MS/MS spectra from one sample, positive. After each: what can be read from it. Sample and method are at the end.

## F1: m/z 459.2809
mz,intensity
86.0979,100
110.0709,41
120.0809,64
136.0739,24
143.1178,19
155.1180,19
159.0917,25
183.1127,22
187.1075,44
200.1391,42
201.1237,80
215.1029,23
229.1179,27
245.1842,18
C21H39N4O7+; most likely C21H38N4O7 as [M+H]+. No structure assigned. A better scan would help confirm this. Eluted at 234 s.
Peak assignments: m/z 229.1179 C10H17N2O4+ | m/z 215.1029 C9H15N2O4+ | m/z 201.1237 C9H17N2O3+ | m/z 200.1391 C9H18N3O2+ | m/z 187.1075 C8H15N2O3+ | m/z 183.1127 C9H15N2O2+ | m/z 159.0917 C10H11N2+ | m/z 155.1180 C8H15N2O+ | m/z 143.1178 C7H15N2O+ | m/z 136.0739 C6H8N4+• | m/z 110.0709 C5H8N3+

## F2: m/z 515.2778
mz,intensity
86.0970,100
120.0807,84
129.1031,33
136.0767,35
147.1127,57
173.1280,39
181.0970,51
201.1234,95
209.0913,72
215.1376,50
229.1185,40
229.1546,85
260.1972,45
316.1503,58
By mass alone: 147.1127 C6H15N2O2+, 86.0970 C5H12N+. Commonly read as 86.0970 (leucine or isoleucine immonium), though other structures fit. Eluted at 230 s.

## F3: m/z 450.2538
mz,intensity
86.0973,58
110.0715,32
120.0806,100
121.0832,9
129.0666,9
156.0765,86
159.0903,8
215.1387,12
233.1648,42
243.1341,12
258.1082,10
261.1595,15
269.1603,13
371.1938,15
By mass alone: 156.0765 C6H10N3O2+. Eluted at 234 s.

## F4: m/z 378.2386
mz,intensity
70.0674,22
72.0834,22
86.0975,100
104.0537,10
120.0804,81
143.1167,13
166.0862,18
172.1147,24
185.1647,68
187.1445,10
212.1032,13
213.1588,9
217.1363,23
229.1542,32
Composition C20H32N3O4+; not identified further. Class: Polypeptides. Eluted at 231 s.
Peak assignments: m/z 229.1542 C11H21N2O3+ | m/z 213.1588 C11H21N2O2+ | m/z 212.1032 C9H14N3O3+ | m/z 187.1445 C9H19N2O2+ | m/z 185.1647 C10H21N2O+ | m/z 166.0862 C9H12NO2+ | m/z 143.1167 C7H15N2O+

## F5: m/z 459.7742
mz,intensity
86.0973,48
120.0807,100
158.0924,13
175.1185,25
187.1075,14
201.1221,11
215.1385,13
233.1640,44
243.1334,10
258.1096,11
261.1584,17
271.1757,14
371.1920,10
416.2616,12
By mass alone: 158.0924 C6H12N3O2+. Eluted at 236 s.

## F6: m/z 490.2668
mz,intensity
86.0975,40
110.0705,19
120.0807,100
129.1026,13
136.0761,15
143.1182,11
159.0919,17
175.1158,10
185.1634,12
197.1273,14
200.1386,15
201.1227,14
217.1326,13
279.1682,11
C24H36N5O6+; most likely C24H35N5O6 as [M+H]+. No structure assigned. A better scan would help confirm this. Eluted at 235 s.
Peak assignments: m/z 217.1326 C13H17N2O+ | m/z 201.1227 C9H17N2O3+ | m/z 200.1386 C9H18N3O2+ | m/z 159.0919 C10H11N2+ | m/z 143.1182 C7H15N2O+ | m/z 136.0761 C8H10NO+ | m/z 129.1026 C6H13N2O+ | m/z 110.0705 C5H8N3+

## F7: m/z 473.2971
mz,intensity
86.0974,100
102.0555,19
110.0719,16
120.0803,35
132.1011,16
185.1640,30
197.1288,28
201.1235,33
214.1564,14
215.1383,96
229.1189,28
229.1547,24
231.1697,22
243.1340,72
C22H41N4O7+; most likely C22H40N4O7 as [M+H]+. No structure assigned. Eluted at 231 s.
Peak assignments: m/z 243.1340 C11H19N2O4+ | m/z 231.1697 C11H23N2O3+ | m/z 229.1547 C11H21N2O3+ | m/z 229.1189 C10H17N2O4+ | m/z 215.1383 C10H19N2O3+ | m/z 201.1235 C9H17N2O3+ | m/z 197.1288 C10H17N2O2+ | m/z 185.1640 C10H21N2O+ | m/z 132.1011 C6H14NO2+ | m/z 110.0719 C5H8N3+ | m/z 102.0555 C4H8NO2+

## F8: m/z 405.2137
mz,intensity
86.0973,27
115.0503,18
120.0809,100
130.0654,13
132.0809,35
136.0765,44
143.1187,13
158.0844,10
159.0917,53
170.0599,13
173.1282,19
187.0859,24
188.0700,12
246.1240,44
Tentatively CCC(C)C(NC(=O)C(Cc1c[nH]c2ccccc12)NC(=O)C(N)CO)C(=O)O or a related isomer (C20H28N4O5, [M+H]+). Class: Carboxylic acids and derivatives. Eluted at 232 s.
Peak assignments: m/z 246.1240 C13H16N3O2+ | m/z 188.0700 C11H10NO2+ | m/z 187.0859 C11H11N2O+ | m/z 173.1282 C8H17N2O2+ | m/z 170.0599 C11H8NO+ | m/z 159.0917 C10H11N2+ | m/z 143.1187 C7H15N2O+ | m/z 136.0765 C8H10NO+ | m/z 132.0809 C9H10N+ | m/z 130.0654 C9H8N+ | m/z 115.0503 C4H7N2O2+
Chance of each structure for C20H28N4O5 [M+H]+: CCC(C)C(NC(=O)C(Cc1c[nH]c2ccccc12)NC(=O)C(N)CO)C(=O)O, p=0.17 | CC(C)CC(NC(=O)C(Cc1c[nH]c2ccccc12)NC(=O)C(N)CO)C(=O)O, p=0.10 | something else, p=0.73

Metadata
Species: Mus musculus
Instrument: maXis
Preparation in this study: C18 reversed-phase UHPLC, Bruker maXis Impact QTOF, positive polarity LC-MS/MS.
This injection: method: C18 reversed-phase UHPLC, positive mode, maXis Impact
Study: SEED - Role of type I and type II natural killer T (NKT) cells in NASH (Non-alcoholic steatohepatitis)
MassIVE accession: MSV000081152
